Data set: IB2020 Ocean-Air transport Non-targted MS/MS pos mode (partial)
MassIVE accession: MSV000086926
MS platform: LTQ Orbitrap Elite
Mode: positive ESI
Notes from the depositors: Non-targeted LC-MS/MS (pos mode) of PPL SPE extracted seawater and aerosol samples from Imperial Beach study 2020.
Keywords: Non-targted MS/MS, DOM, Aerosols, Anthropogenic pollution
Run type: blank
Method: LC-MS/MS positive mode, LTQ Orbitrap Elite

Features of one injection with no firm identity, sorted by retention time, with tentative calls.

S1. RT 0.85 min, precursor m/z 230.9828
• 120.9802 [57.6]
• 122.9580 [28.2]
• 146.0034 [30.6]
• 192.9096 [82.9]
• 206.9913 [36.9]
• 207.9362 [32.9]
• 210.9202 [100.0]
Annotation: Likely inorganic or metal-containing ion.

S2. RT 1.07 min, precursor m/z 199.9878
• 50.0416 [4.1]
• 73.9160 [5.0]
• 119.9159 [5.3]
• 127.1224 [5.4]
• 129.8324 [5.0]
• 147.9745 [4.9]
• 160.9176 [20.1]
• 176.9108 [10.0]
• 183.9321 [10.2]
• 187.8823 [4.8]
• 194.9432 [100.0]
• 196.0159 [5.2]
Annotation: Likely inorganic or metal-containing ion.

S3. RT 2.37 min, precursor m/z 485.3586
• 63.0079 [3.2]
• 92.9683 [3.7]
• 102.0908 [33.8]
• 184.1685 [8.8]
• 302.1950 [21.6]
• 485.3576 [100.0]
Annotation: Tentative composition C26H49N2O6+.
Possible structures for C26H48N2O6 [M+H]+ (probability): CC1(C)CC(OC(=O)CCC(=O)OC2CC(C)(C)N(CCO)C(C)(C)C2)CC(C)(C)N1CCO: 35% | CC(O)N1C(C)(C)CC(OC(=O)CCC(=O)OC2CC(C)(C)N(C(C)O)C(C)(C)C2)CC1(C)C: 14% | CCON1C(C)(C)CC(OC(=O)CCC(=O)OC2CC(C)(C)N(OCC)C(C)(C)C2)CC1(C)C: 13% | CC1(C)CC(C(CC(=O)O)(C(=O)O)C2CC(C)(C)N(CCO)C(C)(C)C2)CC(C)(C)N1CCO: 7% | something else: 31%
Peaks: 63.0079: CH3O3+ | 102.0908: C5H12NO+ | 184.1685: C11H22NO+ | 302.1950: C15H28NO5+ | 485.3576: C26H49N2O6+ precursor

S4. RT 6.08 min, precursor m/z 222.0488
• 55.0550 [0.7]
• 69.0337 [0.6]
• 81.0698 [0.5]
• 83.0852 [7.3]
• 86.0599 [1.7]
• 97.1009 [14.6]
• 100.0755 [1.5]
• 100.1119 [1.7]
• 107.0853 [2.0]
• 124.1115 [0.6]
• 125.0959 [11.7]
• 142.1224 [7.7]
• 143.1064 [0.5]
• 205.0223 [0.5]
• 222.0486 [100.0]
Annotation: [M+H]+ of C8H16BrNO; best candidate, uncertain: 8-bromooctanamide, NC(=O)CCCCCCCBr.
Possible structures for C8H16BrNO [M+H]+ (probability): 8-bromooctanamide, NC(=O)CCCCCCCBr: 50% | something else: 50%
Peaks: 55.0550: C4H7+ | 69.0337: C4H5O+ | 83.0852: C6H11+ | 86.0599: C4H8NO+ | 97.1009: C7H13+ | 100.0755: C5H10NO+ | 100.1119: C6H14N+ | 107.0853: C8H11+ | 124.1115: C8H14N+ (loss of H3BrO) | 142.1224: C8H16NO+ (loss of HBr) | 222.0486: C8H17BrNO+ precursor

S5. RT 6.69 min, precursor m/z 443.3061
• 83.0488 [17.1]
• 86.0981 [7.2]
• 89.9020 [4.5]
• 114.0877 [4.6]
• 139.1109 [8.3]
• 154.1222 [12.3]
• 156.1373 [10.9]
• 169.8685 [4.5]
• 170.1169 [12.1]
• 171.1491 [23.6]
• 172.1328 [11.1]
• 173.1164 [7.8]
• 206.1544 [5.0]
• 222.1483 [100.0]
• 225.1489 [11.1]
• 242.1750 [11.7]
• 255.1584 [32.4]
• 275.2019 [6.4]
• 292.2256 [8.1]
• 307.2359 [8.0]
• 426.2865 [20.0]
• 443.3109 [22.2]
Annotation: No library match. No formula scored well.

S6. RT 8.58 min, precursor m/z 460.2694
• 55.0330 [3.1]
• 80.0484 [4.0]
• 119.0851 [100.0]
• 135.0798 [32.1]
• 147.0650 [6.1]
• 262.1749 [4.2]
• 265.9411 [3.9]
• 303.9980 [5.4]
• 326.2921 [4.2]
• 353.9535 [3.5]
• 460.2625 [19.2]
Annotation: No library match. Candidate ion formulas, none certain: C26H38NO6+, score 0.54. Assuming C26H38NO6+: assigned ions: 147.0650 C6H11O4+, 135.0798 C9H11O+, 119.0851 C9H11+.

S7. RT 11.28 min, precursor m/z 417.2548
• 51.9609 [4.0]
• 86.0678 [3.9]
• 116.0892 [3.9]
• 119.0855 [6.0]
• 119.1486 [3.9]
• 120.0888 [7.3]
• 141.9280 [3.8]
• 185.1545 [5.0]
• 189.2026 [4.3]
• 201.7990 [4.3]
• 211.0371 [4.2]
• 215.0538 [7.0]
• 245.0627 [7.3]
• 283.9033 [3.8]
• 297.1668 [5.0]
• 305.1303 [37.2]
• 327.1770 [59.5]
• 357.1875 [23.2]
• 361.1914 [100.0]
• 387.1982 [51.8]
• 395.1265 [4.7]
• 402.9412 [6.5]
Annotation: The ion is C25H38O3P+. This scan alone may not settle the call.

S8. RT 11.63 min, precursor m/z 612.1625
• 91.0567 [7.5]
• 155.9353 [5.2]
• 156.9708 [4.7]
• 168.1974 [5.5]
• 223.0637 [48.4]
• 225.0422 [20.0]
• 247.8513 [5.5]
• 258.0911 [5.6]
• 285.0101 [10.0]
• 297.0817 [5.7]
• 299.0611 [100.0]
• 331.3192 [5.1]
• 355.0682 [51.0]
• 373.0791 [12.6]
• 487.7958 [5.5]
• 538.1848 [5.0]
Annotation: Likely siloxane background ion.
